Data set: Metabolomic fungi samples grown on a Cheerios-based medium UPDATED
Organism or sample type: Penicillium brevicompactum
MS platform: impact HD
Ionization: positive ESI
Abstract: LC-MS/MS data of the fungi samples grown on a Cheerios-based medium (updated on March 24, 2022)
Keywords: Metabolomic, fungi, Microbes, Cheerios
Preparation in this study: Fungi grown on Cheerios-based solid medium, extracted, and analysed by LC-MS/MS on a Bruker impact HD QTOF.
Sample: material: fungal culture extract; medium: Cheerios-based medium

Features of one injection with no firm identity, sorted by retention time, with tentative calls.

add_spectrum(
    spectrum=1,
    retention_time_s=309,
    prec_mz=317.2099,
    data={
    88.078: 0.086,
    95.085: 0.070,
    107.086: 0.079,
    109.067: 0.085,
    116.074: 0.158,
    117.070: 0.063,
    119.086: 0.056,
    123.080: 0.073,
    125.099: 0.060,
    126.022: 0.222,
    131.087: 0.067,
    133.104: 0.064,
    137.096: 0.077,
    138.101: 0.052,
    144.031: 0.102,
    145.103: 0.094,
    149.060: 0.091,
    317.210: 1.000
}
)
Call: By mass alone: 119.086 C9H11+, 117.070 C9H9+, 109.067 C7H9O+, 107.086 C8H11+.

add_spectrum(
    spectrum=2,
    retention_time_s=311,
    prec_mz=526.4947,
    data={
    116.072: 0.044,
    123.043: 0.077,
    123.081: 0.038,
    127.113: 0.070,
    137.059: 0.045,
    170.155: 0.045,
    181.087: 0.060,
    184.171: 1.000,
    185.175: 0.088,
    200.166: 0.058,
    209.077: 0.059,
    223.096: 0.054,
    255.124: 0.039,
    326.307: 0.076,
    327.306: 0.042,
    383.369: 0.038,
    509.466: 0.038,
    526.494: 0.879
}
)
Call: Ranked ion formulas (unconfirmed): C31H64N3O3+ (75% of fragment height).

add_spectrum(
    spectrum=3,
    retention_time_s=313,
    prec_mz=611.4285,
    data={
    123.042: 0.130,
    137.059: 0.076,
    163.073: (0.044, "C8H12NaO2+"),
    181.085: (0.067, "C8H14NaO3+"),
    195.099: 0.055,
    197.080: (0.048, "C8H14NaO4+"),
    209.080: 0.067,
    237.111: (0.051, "C11H18NaO4+"),
    239.086: 0.056,
    253.104: 0.056,
    255.121: (0.044, "C11H20NaO5+"),
    295.150: 0.079,
    313.166: 0.043,
    317.210: (1.000, "C18H30NaO3+"),
    318.214: 0.176,
    319.224: (0.053, "C18H32NaO3+"),
    323.147: 0.044,
    365.139: 0.056
}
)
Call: Tentatively the lipid FA 18:3;O (C18H30O3, [2M+Na]+). This ion alone may not settle the call.

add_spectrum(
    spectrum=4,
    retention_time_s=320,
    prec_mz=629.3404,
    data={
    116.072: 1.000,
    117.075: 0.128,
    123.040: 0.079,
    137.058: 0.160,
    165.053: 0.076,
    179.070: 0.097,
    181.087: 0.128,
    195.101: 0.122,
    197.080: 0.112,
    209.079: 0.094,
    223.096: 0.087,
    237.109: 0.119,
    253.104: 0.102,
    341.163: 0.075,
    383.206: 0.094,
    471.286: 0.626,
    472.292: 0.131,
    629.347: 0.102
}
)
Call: By mass alone: 116.072 C5H10NO2+.

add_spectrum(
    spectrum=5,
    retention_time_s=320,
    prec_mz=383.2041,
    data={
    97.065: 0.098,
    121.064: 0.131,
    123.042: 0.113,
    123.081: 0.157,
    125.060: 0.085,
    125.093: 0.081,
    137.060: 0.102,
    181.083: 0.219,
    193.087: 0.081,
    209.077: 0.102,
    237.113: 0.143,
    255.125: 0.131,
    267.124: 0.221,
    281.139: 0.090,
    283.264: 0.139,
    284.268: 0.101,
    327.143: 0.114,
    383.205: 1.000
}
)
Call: Neutral losses: C4H8 to 327.143.

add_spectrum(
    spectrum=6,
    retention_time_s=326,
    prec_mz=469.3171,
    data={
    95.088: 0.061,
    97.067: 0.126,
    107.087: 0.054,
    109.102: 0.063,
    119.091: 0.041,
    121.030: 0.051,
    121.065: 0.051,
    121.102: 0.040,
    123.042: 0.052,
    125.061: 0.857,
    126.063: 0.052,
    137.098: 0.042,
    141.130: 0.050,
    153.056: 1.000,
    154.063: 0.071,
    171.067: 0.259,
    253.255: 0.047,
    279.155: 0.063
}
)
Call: By mass alone: 141.130 C9H17O+, 109.102 C8H13+, 107.087 C8H11+.

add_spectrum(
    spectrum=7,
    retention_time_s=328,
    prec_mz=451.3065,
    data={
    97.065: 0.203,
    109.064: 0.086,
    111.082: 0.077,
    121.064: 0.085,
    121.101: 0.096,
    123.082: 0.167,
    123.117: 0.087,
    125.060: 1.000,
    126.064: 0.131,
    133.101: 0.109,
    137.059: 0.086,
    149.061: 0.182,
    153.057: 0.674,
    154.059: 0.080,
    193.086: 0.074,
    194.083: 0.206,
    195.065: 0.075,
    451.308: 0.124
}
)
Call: By mass alone: 111.082 C7H11O+.

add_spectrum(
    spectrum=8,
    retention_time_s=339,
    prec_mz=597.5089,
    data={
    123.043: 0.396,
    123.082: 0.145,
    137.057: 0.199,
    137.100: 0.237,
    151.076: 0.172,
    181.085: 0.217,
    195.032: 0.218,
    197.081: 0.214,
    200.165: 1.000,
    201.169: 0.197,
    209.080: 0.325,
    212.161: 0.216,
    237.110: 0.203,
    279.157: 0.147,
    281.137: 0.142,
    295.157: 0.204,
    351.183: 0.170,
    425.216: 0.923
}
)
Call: By mass alone: 123.082 C8H11O+.

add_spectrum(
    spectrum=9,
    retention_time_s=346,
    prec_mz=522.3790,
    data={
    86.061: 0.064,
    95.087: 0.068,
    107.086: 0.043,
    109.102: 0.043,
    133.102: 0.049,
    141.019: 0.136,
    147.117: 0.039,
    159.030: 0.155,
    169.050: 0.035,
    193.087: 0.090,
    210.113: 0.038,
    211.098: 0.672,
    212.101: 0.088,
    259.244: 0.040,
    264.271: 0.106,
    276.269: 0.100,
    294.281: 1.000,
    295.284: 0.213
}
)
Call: Ranked ion formulas (unconfirmed): C30H52NO6+ (86% of fragment height). By mass alone: 95.087 C7H11+, 86.061 C4H8NO+.

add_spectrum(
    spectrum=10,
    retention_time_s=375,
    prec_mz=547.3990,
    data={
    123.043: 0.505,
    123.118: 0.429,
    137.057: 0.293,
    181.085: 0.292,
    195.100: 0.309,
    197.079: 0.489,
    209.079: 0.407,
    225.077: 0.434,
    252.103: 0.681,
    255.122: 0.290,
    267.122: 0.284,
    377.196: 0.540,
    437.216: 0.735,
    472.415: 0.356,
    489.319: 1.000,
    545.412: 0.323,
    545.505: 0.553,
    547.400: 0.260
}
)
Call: By mass alone: 123.118 C9H15+.

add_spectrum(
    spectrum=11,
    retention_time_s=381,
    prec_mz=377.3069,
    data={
    81.071: (0.197, "C6H9+"),
    95.087: (0.216, "C7H11+"),
    97.066: (1.000, "C6H9O+"),
    119.086: (0.113, "C9H11+"),
    123.044: 0.159,
    123.083: 0.115,
    133.101: (0.104, "C10H13+"),
    147.117: (0.122, "C11H15+"),
    189.006: 0.109,
    193.084: 0.166,
    235.130: 0.118,
    252.190: 0.111,
    317.209: 0.121,
    319.153: 0.146,
    319.189: 0.153,
    375.213: 0.119,
    375.253: 0.141,
    375.328: 0.123
}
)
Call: Tentative composition C24H41O3+.

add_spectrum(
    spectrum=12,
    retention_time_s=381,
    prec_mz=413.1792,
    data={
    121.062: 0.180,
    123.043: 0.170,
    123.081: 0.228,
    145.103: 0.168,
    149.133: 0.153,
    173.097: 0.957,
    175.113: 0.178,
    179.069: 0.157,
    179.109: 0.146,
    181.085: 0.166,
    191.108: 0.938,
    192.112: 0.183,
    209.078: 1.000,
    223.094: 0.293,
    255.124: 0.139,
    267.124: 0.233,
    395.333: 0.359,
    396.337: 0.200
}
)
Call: Ranked ion formulas (unconfirmed): C18H30NaO9+ (86% of fragment height). Neutral losses: C6H10O4 to 267.124. By mass alone: 145.103 C11H13+.

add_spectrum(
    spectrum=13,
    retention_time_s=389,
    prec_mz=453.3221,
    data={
    97.066: (0.123, "C6H9O+"),
    121.029: 0.037,
    123.042: 0.046,
    125.060: (0.863, "C7H9O2+"),
    126.064: 0.080,
    141.055: (0.148, "C7H9O3+"),
    142.057: 0.023,
    153.056: (1.000, "C8H9O3+"),
    154.059: 0.087,
    171.066: (0.057, "C8H11O4+"),
    174.041: 0.065,
    181.084: 0.027,
    193.084: 0.020,
    209.079: 0.050,
    223.094: 0.037
}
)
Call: Tentative composition C26H45O6+.

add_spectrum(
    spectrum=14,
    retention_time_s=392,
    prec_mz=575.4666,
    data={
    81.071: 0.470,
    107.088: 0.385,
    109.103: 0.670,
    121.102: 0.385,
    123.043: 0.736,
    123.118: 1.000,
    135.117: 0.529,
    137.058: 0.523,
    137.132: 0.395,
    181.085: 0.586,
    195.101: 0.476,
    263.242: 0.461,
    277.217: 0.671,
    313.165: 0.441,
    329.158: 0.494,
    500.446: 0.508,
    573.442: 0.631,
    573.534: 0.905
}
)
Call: Tentative composition C36H63O5+. This scan alone may not settle the call.

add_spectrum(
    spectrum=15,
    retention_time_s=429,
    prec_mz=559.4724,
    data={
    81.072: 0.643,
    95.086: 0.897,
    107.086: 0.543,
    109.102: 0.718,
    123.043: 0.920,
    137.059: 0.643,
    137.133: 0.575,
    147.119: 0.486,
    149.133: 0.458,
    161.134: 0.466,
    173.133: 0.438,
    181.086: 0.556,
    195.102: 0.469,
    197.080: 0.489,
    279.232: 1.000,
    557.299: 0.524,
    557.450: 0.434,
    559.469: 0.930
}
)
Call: By mass alone: 173.133 C13H17+, 161.134 C12H17+, 149.133 C11H17+, 147.119 C11H15+, 137.133 C10H17+, 109.102 C8H13+, 107.086 C8H11+, 95.086 C7H11+.
